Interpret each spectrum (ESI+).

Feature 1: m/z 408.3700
[57.0704 245] "C4H9+" / [67.0547 37] / [69.0703 56] "C5H9+" / [71.0859 241] "C5H11+" / [73.0652 25] / [81.0701 90] "C6H9+" / [83.0857 61] "C6H11+" / [85.1014 175] "C6H13+" / [87.0443 26] / [89.0598 1000] / [93.0702 29] / [95.0856 103] "C7H11+" / [97.0649 27] / [97.1013 59] "C7H13+" / [107.0704 80] "C4H11O3+" / [107.0856 37] / [109.1013 69] "C8H13+" / [111.1169 31] / [119.0857 21] / [121.1013 52] / [123.1169 38] / [133.0860 416] / [135.1168 31] / [145.1012 24] / [147.1169 25] / [149.1326 21] / [151.0968 59] "C6H15O4+" / [159.1170 25] / [177.1126 88] / [195.1228 486] "C8H19O5+" / [215.1434 32] / [355.3000 61] / [373.3092 80] / [391.3453 174]
What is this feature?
[M+NH4]+ of C22H46O5; a weak lead is 2-[2-[2-(2-tetradecoxyethoxy)ethoxy]ethoxy]ethanol, CCCCCCCCCCCCCCOCCOCCOCCOCCO or something close to it. Class: Organooxygen compounds. It comes off at 343 s.
Chance of each structure for C22H46O5 [M+NH4]+: 2-[2-[2-(2-tetradecoxyethoxy)ethoxy]ethoxy]ethanol, CCCCCCCCCCCCCCOCCOCCOCCOCCO (67%) | other (33%)

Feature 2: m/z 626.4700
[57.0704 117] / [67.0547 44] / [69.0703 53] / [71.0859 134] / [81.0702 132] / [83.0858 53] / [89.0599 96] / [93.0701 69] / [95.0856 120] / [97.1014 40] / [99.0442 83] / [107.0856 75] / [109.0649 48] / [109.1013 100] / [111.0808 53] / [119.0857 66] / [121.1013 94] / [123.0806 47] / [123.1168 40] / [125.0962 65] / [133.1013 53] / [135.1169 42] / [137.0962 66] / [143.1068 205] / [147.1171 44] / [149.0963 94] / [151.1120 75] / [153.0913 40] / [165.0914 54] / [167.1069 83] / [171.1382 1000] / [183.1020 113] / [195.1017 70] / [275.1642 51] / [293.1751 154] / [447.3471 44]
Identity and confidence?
Fragments with one fitting formula: 151.1120 C10H15O+, 119.0857 C9H11+, 111.0808 C7H11O+, 109.1013 C8H13+, 107.0856 C8H11+, 95.0856 C7H11+, 93.0701 C7H9+, 89.0599 C4H9O2+, 83.0858 C6H11+, 81.0702 C6H9+, 71.0859 C5H11+, 69.0703 C5H9+, 57.0704 C4H9+. No formula scored well. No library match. It comes off at 343 s.

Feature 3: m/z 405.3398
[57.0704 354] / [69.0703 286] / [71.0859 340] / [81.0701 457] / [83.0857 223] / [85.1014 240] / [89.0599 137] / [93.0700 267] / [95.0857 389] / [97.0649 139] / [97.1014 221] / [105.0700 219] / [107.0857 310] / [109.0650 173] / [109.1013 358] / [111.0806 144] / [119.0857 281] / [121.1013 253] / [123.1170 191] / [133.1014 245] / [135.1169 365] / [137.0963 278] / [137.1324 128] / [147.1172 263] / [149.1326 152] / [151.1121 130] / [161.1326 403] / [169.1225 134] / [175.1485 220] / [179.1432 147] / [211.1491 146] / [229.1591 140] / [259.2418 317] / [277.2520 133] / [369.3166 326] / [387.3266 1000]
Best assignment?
Fragments with one fitting formula: 161.1326 C12H17+, 151.1121 C10H15O+, 149.1326 C11H17+, 147.1172 C11H15+, 137.1324 C10H17+, 135.1169 C10H15+, 123.1170 C9H15+, 119.0857 C9H11+, 109.1013 C8H13+, 109.0650 C7H9O+, 107.0857 C8H11+, 105.0700 C8H9+, 97.1014 C7H13+, 97.0649 C6H9O+, 95.0857 C7H11+, 93.0700 C7H9+, 89.0599 C4H9O2+, 85.1014 C6H13+, 83.0857 C6H11+, 81.0701 C6H9+, 71.0859 C5H11+, 69.0703 C5H9+, 57.0704 C4H9+. No formula scored well. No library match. It comes off at 341 s.

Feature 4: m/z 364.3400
[57.0704 197] "C4H9+" / [67.0547 25] / [69.0703 51] "C5H9+" / [71.0495 33] / [71.0859 226] "C5H11+" / [81.0701 57] "C6H9+" / [83.0858 42] "C6H11+" / [85.1014 130] "C6H13+" / [89.0599 1000] / [95.0856 67] "C7H11+" / [97.1012 48] "C7H13+" / [107.0703 67] "C4H11O3+" / [109.1013 56] "C8H13+" / [111.1168 24] / [121.1015 22] / [123.1168 27] / [133.0861 188] / [151.0967 739] "C6H15O4+" / [347.3187 52]
Identity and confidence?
[M+NH4]+ of C20H42O4; a weak lead is 2-[2-(2-tetradecoxyethoxy)ethoxy]ethanol, CCCCCCCCCCCCCCOCCOCCOCCO or something close to it. Class: Organooxygen compounds. It comes off at 343 s.
Chance of each structure for C20H42O4 [M+NH4]+: 2-[2-(2-tetradecoxyethoxy)ethoxy]ethanol, CCCCCCCCCCCCCCOCCOCCOCCO (58%) | other (42%)

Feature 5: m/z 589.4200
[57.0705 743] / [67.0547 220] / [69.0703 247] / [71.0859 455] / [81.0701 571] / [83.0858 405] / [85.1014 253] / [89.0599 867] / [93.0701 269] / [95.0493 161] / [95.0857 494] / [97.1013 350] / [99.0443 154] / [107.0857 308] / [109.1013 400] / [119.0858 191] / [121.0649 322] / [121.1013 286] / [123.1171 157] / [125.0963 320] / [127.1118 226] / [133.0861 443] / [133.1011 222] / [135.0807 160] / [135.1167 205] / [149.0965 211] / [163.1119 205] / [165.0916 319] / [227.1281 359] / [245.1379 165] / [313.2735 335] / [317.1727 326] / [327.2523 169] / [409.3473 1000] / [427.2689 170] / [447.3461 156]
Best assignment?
Fragments with one fitting formula: 149.0965 C10H13O+, 135.1167 C10H15+, 123.1171 C9H15+, 119.0858 C9H11+, 109.1013 C8H13+, 107.0857 C8H11+, 99.0443 C5H7O2+, 97.1013 C7H13+, 95.0857 C7H11+, 95.0493 C6H7O+, 93.0701 C7H9+, 89.0599 C4H9O2+, 85.1014 C6H13+, 83.0858 C6H11+, 81.0701 C6H9+, 71.0859 C5H11+, 69.0703 C5H9+, 67.0547 C5H7+, 57.0705 C4H9+. No formula scored well. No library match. It comes off at 341 s.

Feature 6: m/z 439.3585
[57.0704 71] "C4H9+" / [67.0547 57] "C5H7+" / [69.0703 82] "C5H9+" / [71.0859 54] "C5H11+" / [81.0702 146] "C6H9+" / [83.0858 84] "C6H11+" / [85.1014 42] "C6H13+" / [87.0443 75] "C4H7O2+" / [89.0599 45] / [93.0700 62] "C7H9+" / [95.0857 207] "C7H11+" / [97.1014 74] "C7H13+" / [99.0442 37] "C5H7O2+" / [107.0856 67] "C8H11+" / [109.1013 128] "C8H13+" / [111.1169 40] "C8H15+" / [119.0857 38] "C9H11+" / [121.1013 101] / [123.1170 77] "C9H15+" / [133.1012 46] / [135.1169 81] "C10H15+" / [147.1169 45] "C11H15+" / [149.1326 59] "C11H17+" / [163.1484 45] "C12H19+" / [175.1483 49] "C13H19+" / [235.1695 36] "C15H23O2+" / [259.2058 104] "C18H27O+" / [375.3262 71] "C25H43O2+ (loss of C5H4)" / [376.3297 55] / [385.3099 88] "C26H41O2+ (loss of C4H6)" / [386.3139 57] / [403.3189 59] / [409.3472 269] "C29H45O+ (loss of CH2O)" / [421.3489 275] "C30H45O+ (loss of H2O)" / [422.3516 39] / [439.3596 1000] "precursor"
Best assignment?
Best ion formula, uncertain: C30H47O2+. This scan alone may not settle the call. It comes off at 344 s.

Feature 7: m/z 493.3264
[57.0705 176] "C4H9+" / [67.0547 83] "C5H7+" / [69.0703 128] "C5H9+" / [71.0860 93] "C5H11+" / [81.0702 248] "C6H9+" / [83.0858 102] "C6H11+" / [89.0597 65] / [93.0700 110] "C7H9+" / [95.0856 256] "C7H11+" / [97.1013 68] "C7H13+" / [105.0699 104] "C8H9+" / [107.0857 173] "C8H11+" / [109.1013 207] "C8H13+" / [111.0440 76] "C6H7O2+" / [119.0856 94] "C9H11+" / [121.1012 143] / [123.1169 94] "C9H15+" / [125.0961 79] / [127.1122 79] "C8H15O+" / [133.1013 117] / [135.1170 131] "C10H15+" / [145.1013 76] "C11H13+" / [147.1169 94] "C11H15+" / [149.1324 90] "C11H17+" / [159.1168 67] "C12H15+" / [163.1120 76] "C11H15O+" / [165.1278 65] "C11H17O+" / [251.0469 281] / [307.1091 339] / [308.1124 120] / [363.1725 646] / [364.1758 214] / [419.2354 247] / [420.2375 136] / [475.2924 68] / [493.3291 1000] "precursor"
Annotation?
Best ion formula, uncertain: C30H46NaO4+. It comes off at 343 s.

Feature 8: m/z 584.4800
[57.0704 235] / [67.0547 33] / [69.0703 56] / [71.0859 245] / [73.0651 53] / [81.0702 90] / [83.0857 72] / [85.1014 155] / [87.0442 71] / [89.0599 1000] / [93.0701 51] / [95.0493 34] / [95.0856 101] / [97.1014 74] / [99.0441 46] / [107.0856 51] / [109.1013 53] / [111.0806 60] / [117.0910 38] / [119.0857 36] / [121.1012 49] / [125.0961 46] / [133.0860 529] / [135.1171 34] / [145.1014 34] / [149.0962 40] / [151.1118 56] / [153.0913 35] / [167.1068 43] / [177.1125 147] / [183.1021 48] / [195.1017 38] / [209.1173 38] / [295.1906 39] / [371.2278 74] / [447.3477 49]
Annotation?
Fragments with one fitting formula: 109.1013 C8H13+, 107.0856 C8H11+, 97.1014 C7H13+, 95.0856 C7H11+, 93.0701 C7H9+, 89.0599 C4H9O2+, 87.0442 C4H7O2+, 85.1014 C6H13+, 83.0857 C6H11+, 81.0702 C6H9+, 73.0651 C4H9O+, 71.0859 C5H11+, 69.0703 C5H9+, 57.0704 C4H9+. No formula scored well. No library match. It comes off at 342 s.

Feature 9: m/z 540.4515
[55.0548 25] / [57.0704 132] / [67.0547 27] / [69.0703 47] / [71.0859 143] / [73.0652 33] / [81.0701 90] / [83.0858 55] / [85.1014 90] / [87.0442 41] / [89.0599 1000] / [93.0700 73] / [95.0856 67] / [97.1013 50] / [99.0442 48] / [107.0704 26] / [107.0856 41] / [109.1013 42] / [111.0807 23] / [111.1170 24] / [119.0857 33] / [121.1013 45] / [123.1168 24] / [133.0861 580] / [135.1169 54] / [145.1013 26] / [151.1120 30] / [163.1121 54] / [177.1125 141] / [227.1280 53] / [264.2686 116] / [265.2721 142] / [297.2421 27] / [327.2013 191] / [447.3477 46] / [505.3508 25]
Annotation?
Fragments with one fitting formula: 163.1121 C11H15O+, 135.1169 C10H15+, 95.0856 C7H11+, 93.0700 C7H9+, 89.0599 C4H9O2+, 85.1014 C6H13+, 83.0858 C6H11+, 81.0701 C6H9+, 71.0859 C5H11+, 57.0704 C4H9+. No formula scored well. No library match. It comes off at 342 s.

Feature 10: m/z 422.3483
[55.0548 60] "C4H7+" / [57.0704 524] "C4H9+" / [59.0497 86] "C3H7O+" / [67.0547 88] "C5H7+" / [69.0703 115] "C5H9+" / [71.0859 475] "C5H11+" / [73.0288 859] "C3H5O2+" / [77.0599 60] "C3H9O2+" / [81.0701 194] "C6H9+" / [83.0857 130] "C6H11+" / [85.1014 329] "C6H13+" / [87.0442 276] "C4H7O2+" / [89.0599 979] / [93.0700 96] "C7H9+" / [95.0856 239] "C7H11+" / [97.0649 61] "C6H9O+" / [97.1013 106] "C7H13+" / [103.0754 71] "C5H11O2+" / [107.0703 86] "C4H11O3+" / [107.0857 98] "C8H11+" / [109.1013 149] "C8H13+" / [111.0439 54] "C6H7O2+" / [111.1170 53] "C8H15+" / [119.0856 58] "C9H11+" / [121.1012 136] / [123.1169 76] "C9H15+" / [133.0860 530] / [133.1009 67] / [135.1169 91] "C10H15+" / [151.0966 111] "C6H15O4+" / [163.0969 138] "C7H15O4+" / [177.1128 90] / [195.1228 1000] "C8H19O5+" / [223.1180 167] "C9H19O6+" / [377.3270 126] "C21H45O5+ (loss of CH3NO)" / [387.3263 76]
Which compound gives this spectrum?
Ion C22H48NO6+, likely [M+NH4]+ of C22H44O6; structure open. Class: Carboxylic acids and derivatives. This scan alone may not settle the call. It comes off at 342 s.
Chance of each structure for C22H44O6 [M+NH4]+: CCCCCCCCCCCCCOCCOCCOCCOCCOC=O (in silico) (16%) | other (84%)

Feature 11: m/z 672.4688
[55.0548 188] "C4H7+" / [57.0704 198] "C4H9+" / [59.0497 156] "C3H7O+" / [67.0546 204] "C5H7+" / [69.0703 191] "C5H9+" / [71.0859 122] "C5H11+" / [79.0545 139] "C6H7+" / [81.0701 367] "C6H9+" / [83.0857 409] "C6H11+" / [87.0442 938] "C4H7O2+" / [93.0700 261] "C7H9+" / [95.0857 370] "C7H11+" / [97.0650 124] "C6H9O+" / [97.1014 491] "C7H13+" / [107.0856 291] "C8H11+" / [109.1013 283] "C8H13+" / [111.0806 215] "C7H11O+" / [119.0859 124] "C9H11+" / [121.1012 258] / [123.0804 118] / [123.1169 138] "C9H15+" / [125.0962 648] / [135.0804 135] / [135.1169 142] "C10H15+" / [153.0911 149] "C9H13O2+" / [171.1020 133] "C9H15O3+" / [175.0968 139] "C8H15O4+" / [189.1123 538] "C9H17O4+" / [213.1122 295] "C11H17O4+" / [227.1282 1000] "C12H19O4+" / [245.1379 166] "C12H21O5+" / [397.2223 181] "C21H33O7+" / [401.2190 153] "C20H33O8+" / [415.2331 218] "C21H35O8+" / [447.3479 118] "C28H47O4+" / [467.3355 160] "C27H47O6+"
Which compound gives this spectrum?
Best ion formula, uncertain: C36H66NO10+. It comes off at 344 s.

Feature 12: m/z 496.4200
[57.0704 133] "C4H9+" / [69.0452 26] / [69.0703 36] / [71.0859 127] "C5H11+" / [73.0653 24] / [81.0701 55] "C6H9+" / [83.0857 39] / [85.1014 80] "C6H13+" / [87.0442 25] / [89.0599 1000] / [93.0700 25] / [95.0856 46] "C7H11+" / [97.0648 29] / [97.1013 36] / [107.0704 30] / [107.0857 27] / [109.1014 33] / [121.1014 24] / [133.0860 563] / [177.1123 169] / [195.1228 34] / [239.1488 29] / [283.1750 351] "C12H27O7+" / [443.3534 23] / [447.3474 31] / [479.3969 34]
Which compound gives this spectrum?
[M+NH4]+ of C26H54O7; a weak lead is 3,6,9,12,15,18-Hexaoxadotriacontan-1-ol, CCCCCCCCCCCCCCOCCOCCOCCOCCOCCOCCO or something close to it. Class: Organooxygen compounds. It comes off at 342 s.
Chance of each structure for C26H54O7 [M+NH4]+: 3,6,9,12,15,18-Hexaoxadotriacontan-1-ol, CCCCCCCCCCCCCCOCCOCCOCCOCCOCCOCCO (56%) | other (44%)

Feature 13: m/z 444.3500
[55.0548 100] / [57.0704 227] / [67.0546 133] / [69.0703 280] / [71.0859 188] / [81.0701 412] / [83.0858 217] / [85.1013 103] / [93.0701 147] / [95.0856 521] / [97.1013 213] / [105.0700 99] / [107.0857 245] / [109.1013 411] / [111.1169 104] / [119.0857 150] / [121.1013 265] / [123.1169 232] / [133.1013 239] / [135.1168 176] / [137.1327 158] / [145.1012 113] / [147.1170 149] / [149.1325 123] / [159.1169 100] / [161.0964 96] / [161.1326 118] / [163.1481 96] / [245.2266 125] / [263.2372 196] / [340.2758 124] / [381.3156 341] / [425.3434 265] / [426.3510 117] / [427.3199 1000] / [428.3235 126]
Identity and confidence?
Fragments with one fitting formula: 163.1481 C12H19+, 161.1326 C12H17+, 159.1169 C12H15+, 149.1325 C11H17+, 147.1170 C11H15+, 145.1012 C11H13+, 137.1327 C10H17+, 135.1168 C10H15+, 123.1169 C9H15+, 119.0857 C9H11+, 111.1169 C8H15+, 109.1013 C8H13+, 107.0857 C8H11+, 105.0700 C8H9+, 97.1013 C7H13+, 95.0856 C7H11+, 93.0701 C7H9+, 85.1013 C6H13+, 83.0858 C6H11+, 81.0701 C6H9+, 71.0859 C5H11+, 69.0703 C5H9+, 67.0546 C5H7+, 57.0704 C4H9+, 55.0548 C4H7+. No formula scored well. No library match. It comes off at 343 s.

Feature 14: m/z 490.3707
[57.0705 317] "C4H9+" / [67.0547 124] "C5H7+" / [69.0703 262] "C5H9+" / [71.0859 171] "C5H11+" / [81.0702 328] "C6H9+" / [83.0857 216] "C6H11+" / [93.0701 160] "C7H9+" / [95.0856 399] "C7H11+" / [97.0649 172] "C6H9O+" / [97.1013 145] "C7H13+" / [107.0857 155] "C8H11+" / [109.1014 286] "C8H13+" / [119.0859 111] "C9H11+" / [121.1012 206] / [123.1171 161] "C9H15+" / [127.1118 199] "C8H15O+" / [133.1012 148] / [137.1329 104] "C10H17+" / [143.0704 367] "C7H11O3+" / [147.1167 109] "C11H15+" / [199.0968 193] "C10H15O4+" / [201.1484 291] "C11H21O3+" / [202.1517 122] / [217.1079 140] "C10H17O5+" / [313.2736 312] "C19H37O3+" / [339.2678 170] / [340.2737 135] / [341.2830 104] "C24H37O+" / [383.3304 159] / [411.3267 341] / [412.3297 177] / [437.3646 119] / [449.3025 183] / [455.3364 423] "C26H47O6+ (loss of H2O + NH3)" / [471.3469 1000] / [472.3513 680]
Identity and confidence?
Best ion formula, uncertain: C26H52NO7+. This scan alone may not settle the call. It comes off at 343 s.

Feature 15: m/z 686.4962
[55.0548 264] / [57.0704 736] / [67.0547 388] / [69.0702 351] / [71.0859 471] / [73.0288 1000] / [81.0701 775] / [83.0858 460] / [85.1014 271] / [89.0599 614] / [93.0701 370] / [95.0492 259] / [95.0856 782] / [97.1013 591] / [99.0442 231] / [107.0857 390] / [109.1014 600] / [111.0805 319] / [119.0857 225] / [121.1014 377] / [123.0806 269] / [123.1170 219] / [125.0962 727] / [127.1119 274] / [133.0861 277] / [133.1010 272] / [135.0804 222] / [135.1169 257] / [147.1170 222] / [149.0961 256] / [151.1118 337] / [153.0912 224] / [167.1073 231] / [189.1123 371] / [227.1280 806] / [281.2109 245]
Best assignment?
Fragments with one fitting formula: 147.1170 C11H15+, 135.1169 C10H15+, 123.1170 C9H15+, 119.0857 C9H11+, 109.1014 C8H13+, 107.0857 C8H11+, 97.1013 C7H13+, 95.0856 C7H11+, 93.0701 C7H9+, 89.0599 C4H9O2+, 85.1014 C6H13+, 83.0858 C6H11+, 81.0701 C6H9+, 73.0288 C3H5O2+, 71.0859 C5H11+, 69.0702 C5H9+, 67.0547 C5H7+, 57.0704 C4H9+, 55.0548 C4H7+. No formula scored well. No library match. It comes off at 341 s.

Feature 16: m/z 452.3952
[57.0704 97] "C4H9+" / [67.0547 33] / [69.0703 43] "C5H9+" / [71.0859 91] "C5H11+" / [81.0701 69] "C6H9+" / [83.0857 43] "C6H11+" / [85.1014 65] "C6H13+" / [89.0599 1000] / [93.0700 32] / [95.0856 79] "C7H11+" / [97.0649 27] / [97.1013 37] / [107.0704 34] / [107.0857 32] / [109.1013 54] "C8H13+" / [121.1011 40] / [123.1169 25] / [133.0860 676] / [135.1170 23] / [151.0967 63] "C6H15O4+" / [177.1124 97] / [195.1228 45] "C8H19O5+" / [239.1492 624] "C10H23O6+" / [240.1529 29] / [435.3754 26] / [447.3470 36]
Best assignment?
Likely CCCCCCCCCCCCCCOCCOCCOCCOCCOCCO or a close isomer (C24H50O6, [M+NH4]+). Class: Organooxygen compounds. It comes off at 342 s.
Chance of each structure for C24H50O6 [M+NH4]+: CCCCCCCCCCCCCCOCCOCCOCCOCCOCCO (73%) | other (27%)

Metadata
Organism: Homo sapiens
Mass spectrometer: Q Exactive
Sample metadata: extract: ethanol-water (9:1); method: C18 positive ESI, Q Exactive; material: oral cavity; clinical group: healthy
Title: Amerindians UrbanizationGradient
Repository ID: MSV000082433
